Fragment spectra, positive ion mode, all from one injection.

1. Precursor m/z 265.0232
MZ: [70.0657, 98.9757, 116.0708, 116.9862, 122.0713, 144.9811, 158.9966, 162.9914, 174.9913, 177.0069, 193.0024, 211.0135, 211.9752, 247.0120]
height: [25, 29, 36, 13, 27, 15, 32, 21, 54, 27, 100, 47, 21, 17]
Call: Reads as calcium adduct ion (CaC7H13O8+). This scan alone may not settle the call. Confidence 0.95. It comes off at 20 s.

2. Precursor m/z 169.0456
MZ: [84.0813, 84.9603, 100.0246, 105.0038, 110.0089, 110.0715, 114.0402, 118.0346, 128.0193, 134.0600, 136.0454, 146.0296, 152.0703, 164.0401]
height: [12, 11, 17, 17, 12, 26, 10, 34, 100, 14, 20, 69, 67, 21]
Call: Reads as magnesium adduct ion (MgC5H9N2O3+). Confidence 0.93. It comes off at 14 s.

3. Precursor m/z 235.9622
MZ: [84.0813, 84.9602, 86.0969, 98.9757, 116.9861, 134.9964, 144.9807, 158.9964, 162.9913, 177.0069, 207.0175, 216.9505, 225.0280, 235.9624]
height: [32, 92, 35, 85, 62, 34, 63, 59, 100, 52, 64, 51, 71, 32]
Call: Likely inorganic or metal-containing ion. This scan alone may not settle the call. Confidence 0.78. It comes off at 15 s.

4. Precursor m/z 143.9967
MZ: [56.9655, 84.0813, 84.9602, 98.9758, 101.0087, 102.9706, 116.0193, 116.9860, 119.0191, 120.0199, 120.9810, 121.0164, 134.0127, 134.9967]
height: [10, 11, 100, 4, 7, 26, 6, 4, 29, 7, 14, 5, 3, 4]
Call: Reads as calcium adduct ion (CaC4H5N2Na+). This scan alone may not settle the call. Confidence 0.78. It comes off at 15 s.

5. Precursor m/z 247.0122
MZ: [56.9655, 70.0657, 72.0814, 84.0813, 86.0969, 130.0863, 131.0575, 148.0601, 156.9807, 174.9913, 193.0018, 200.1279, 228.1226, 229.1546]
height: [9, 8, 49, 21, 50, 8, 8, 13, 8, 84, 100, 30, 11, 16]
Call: Reads as calcium adduct ion (CaC7H11O7+). This scan alone may not settle the call. Confidence 0.84. It comes off at 25 s.

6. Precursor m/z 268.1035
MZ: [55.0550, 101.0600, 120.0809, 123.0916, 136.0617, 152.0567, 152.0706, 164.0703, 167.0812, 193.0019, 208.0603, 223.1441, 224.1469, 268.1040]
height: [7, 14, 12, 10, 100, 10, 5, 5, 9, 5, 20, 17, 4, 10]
label: ["C4H7+", "C5H9O2+", "C8H10N+", "C7H11N2+", "C5H6N5+", "C5H6N5O+", "C8H10NO2+", null, "C8H11N2O2+", null, null, null, null, "precursor"]
Call: [M+H]+ of C10H13N5O4; probably Adenosine, Nc1ncnc2c1ncn2C1OC(CO)C(O)C1O or a near isomer. This scan alone may not settle the call. Confidence 0.76. It comes off at 26 s.
Possible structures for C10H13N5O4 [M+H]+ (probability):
  0.43 Adenosine, Nc1ncnc2c1ncn2C1OC(CO)C(O)C1O
  0.57 something else

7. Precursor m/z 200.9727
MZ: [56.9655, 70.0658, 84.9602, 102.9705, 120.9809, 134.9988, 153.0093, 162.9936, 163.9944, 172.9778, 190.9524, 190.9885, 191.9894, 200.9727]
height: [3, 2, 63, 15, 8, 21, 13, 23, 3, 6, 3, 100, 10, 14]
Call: Reads as calcium adduct ion (CaC8H3NO3+). Confidence 0.93. It comes off at 14 s.

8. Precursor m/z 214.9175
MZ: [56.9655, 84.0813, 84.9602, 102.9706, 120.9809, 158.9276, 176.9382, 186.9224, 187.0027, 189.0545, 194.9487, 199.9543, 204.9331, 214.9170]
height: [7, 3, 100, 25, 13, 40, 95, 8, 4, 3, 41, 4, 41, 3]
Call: Likely inorganic or metal-containing ion. Confidence 0.80. It comes off at 18 s.

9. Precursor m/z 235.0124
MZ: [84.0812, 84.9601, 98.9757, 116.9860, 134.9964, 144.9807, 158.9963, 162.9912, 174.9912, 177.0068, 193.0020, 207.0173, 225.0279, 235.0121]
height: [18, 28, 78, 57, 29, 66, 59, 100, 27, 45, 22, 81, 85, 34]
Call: Reads as calcium adduct ion (CaC6H11O7+). Confidence 0.51. It comes off at 17 s.

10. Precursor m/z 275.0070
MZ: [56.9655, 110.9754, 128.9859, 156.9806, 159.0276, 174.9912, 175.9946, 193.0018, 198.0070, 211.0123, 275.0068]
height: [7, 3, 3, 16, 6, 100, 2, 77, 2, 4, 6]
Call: Likely metal adduct ion. This scan alone may not settle the call. Confidence 0.87. It comes off at 22 s.

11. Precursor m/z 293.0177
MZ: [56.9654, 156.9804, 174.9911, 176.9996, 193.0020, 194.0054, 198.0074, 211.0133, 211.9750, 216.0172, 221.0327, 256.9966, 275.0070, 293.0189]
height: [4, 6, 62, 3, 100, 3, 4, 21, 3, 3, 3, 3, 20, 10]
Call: Likely metal adduct ion. Confidence 0.62. It comes off at 23 s.

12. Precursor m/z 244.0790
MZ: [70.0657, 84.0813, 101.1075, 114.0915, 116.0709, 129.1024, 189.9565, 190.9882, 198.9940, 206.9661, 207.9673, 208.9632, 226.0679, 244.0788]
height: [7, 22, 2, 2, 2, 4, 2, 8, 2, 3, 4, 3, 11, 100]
label: ["C4H8N+", "C5H10N+", null, "C6H12NO+", "C5H10NO2+", null, null, null, null, null, null, null, "C8H13NNaO5+ (H2O lost)", "precursor"]
Call: C8H15NNaO6+; most likely C8H15NO6 as [M+Na]+. No structure assigned. Confidence 0.88. It comes off at 19 s.
Possible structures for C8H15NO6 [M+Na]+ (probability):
  0.21 CN(C=O)C1C(O)OC(CO)C(O)C1O
  0.17 N-acetylglucosamine, CC(=O)NC1C(O)OC(CO)C(O)C1O
  0.62 something else

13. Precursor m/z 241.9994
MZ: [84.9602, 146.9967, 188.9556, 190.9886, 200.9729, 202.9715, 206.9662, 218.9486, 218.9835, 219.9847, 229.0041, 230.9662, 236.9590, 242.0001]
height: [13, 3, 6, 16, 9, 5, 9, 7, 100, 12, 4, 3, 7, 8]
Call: Likely inorganic or metal-containing ion. This scan alone may not settle the call. Confidence 0.78. It comes off at 16 s.

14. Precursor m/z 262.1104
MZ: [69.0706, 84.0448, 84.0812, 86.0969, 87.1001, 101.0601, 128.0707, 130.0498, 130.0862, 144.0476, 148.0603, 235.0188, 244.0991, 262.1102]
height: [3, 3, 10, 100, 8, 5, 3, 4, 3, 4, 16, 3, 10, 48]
label: [null, null, "C5H10N+", "C5H12N+", null, "C5H9O2+", null, "C5H8NO3+", null, "C6H10NOS+", "C5H10NO4+", null, null, "precursor"]
Call: Ion formula probably C11H20NO4S+. This scan alone may not settle the call. Confidence 0.72. It comes off at 25 s.

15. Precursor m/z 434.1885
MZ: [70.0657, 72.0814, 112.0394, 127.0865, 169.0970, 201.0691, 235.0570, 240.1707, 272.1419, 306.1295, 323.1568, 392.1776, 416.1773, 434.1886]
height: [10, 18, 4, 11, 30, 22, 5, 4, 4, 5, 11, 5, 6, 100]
label: ["C4H8N+", "C4H10N+", "C5H6NO2+", "C6H11N2O+", "C8H13N2O2+", null, null, "C12H22N3O2+", null, null, "C12H27N4O2S2+", null, null, "precursor"]
Call: C17H32N5O4S2+; most likely C17H31N5O4S2 as [M+H]+. No structure assigned. Likely class: Carboxylic acids and derivatives. Confidence 0.87. It comes off at 25 s.

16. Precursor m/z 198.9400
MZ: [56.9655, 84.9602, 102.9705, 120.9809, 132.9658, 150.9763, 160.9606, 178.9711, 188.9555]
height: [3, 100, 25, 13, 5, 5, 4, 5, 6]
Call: Likely inorganic or metal-containing ion. Confidence 0.80. It comes off at 16 s.

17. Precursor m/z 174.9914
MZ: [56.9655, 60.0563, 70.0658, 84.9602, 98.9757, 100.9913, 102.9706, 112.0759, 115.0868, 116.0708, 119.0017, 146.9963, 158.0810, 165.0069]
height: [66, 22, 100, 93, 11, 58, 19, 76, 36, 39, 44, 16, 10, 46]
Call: Reads as calcium adduct ion (CaC4H7O5+). Confidence 0.59. It comes off at 18 s.

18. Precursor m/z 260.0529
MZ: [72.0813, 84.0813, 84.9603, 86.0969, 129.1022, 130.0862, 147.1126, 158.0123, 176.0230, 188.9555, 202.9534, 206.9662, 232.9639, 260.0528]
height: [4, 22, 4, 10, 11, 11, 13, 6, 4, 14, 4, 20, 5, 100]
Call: Ion formula probably C8H15KNO6+. This ion alone may not settle the call. It comes off at 17 s.

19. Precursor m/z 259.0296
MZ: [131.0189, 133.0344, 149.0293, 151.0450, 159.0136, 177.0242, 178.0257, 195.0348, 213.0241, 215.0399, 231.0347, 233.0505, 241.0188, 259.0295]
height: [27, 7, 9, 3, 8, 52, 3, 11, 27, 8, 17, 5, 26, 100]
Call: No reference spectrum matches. No formula scored well. Mass differences fit H2O to 241.0188, CO to 231.0347, CO2 to 215.0399, CH2O2 to 213.0241. It comes off at 22 s.

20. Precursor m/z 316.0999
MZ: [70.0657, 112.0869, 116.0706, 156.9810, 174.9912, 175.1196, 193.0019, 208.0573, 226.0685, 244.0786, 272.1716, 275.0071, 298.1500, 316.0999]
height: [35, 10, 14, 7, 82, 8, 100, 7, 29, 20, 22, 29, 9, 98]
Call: Composition C11H19NNaO8+; not identified further. Much of the strong signal is not assigned to this ion. It comes off at 24 s.

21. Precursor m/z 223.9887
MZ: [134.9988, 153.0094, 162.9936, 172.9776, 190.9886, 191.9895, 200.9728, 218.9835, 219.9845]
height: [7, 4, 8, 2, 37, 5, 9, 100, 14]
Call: Likely metal adduct ion. Confidence 0.58. It comes off at 15 s.

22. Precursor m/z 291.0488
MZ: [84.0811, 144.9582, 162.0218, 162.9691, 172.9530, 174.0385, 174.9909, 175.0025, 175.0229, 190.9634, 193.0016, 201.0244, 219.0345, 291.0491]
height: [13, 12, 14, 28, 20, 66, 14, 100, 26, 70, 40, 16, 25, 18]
label: ["C5H10N+", null, null, null, null, "C4H6N4O4+•", "C6H4KN2O2+", null, null, null, "C6H6KN2O3+ (C4H6N2O lost)", null, null, "precursor"]
Call: C10H12KN4O4+; most likely C10H12N4O4 as [M+K]+. No structure assigned. This ion alone may not settle the call. Confidence 0.86. It comes off at 25 s.

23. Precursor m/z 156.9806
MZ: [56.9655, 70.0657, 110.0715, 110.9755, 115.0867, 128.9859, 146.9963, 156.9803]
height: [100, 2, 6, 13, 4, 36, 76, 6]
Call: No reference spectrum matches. No formula scored well. Mass differences fit CO to 128.9859, CH2O2 to 110.9755. It comes off at 24 s.

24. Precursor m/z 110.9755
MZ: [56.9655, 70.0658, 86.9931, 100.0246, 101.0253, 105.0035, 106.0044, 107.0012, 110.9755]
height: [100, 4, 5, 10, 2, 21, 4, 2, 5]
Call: Reads as calcium adduct ion (CaC3H3O2+). Confidence 0.53. It comes off at 23 s.

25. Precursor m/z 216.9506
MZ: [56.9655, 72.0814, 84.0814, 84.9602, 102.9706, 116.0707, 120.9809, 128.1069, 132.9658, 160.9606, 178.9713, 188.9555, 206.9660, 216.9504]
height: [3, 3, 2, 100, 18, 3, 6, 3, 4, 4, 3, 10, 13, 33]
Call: Likely inorganic or metal-containing ion. Confidence 0.80. It comes off at 15 s.

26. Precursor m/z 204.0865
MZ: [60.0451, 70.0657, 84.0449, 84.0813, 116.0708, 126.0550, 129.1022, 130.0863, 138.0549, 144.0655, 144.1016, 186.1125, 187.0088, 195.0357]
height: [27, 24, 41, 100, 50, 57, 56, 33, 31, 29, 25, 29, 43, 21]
label: ["C2H6NO+", "C4H8N+", "C4H6NO+", "C5H10N+", "C5H10NO2+ (C3H4O3 lost)", "C6H8NO2+ (C2H6O3 lost)", null, "C6H12NO2+ (C2H2O3 lost)", "C7H8NO2+ (CH6O3 lost)", "C6H10NO3+ (C2H4O2 lost)", null, null, null, null]
Call: C8H14NO5+; most likely C8H13NO5 as [M+H]+. No structure assigned. Confidence 0.86. It comes off at 20 s.
Possible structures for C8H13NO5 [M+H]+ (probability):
  0.10 N2-Acetyl-aminoadipate, CC(=O)NC(CCCC(=O)O)C(=O)O
  0.90 something else

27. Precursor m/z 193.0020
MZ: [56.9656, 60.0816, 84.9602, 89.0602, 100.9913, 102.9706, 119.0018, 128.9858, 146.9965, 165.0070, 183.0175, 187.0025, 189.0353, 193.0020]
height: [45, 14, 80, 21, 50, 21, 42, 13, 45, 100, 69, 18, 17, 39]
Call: Reads as calcium adduct ion (CaC4H9O6+). Confidence 0.97. It comes off at 18 s.

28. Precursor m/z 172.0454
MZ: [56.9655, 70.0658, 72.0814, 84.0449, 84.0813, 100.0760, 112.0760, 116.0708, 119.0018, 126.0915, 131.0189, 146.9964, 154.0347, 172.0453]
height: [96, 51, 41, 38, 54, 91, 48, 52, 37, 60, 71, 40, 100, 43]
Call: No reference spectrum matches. No formula scored well. Mass differences fit H2O to 154.0347. It comes off at 21 s.

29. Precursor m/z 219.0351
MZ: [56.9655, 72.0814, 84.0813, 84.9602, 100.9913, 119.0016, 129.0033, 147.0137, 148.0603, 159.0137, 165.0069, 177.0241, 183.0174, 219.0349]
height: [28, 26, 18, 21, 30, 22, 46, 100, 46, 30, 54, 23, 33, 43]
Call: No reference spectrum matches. No formula scored well. Mass differences fit C2H2O to 177.0241, C2H4O2 to 159.0137. It comes off at 19 s.

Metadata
Organism: Rattus norvegicus
MS platform: Q Exactive
Sleep: ad libitum
Treatment: control diet
Strain: Sprague Dawley
Extract: methanol-water methanol-water (1:1)
Time: time point 3
Latitude and longitude as deposited: 42.06 N, 87.67 W
Material: feces
Method: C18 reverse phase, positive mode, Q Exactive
Title: ONR Primary - Stool and Plasma
Accession: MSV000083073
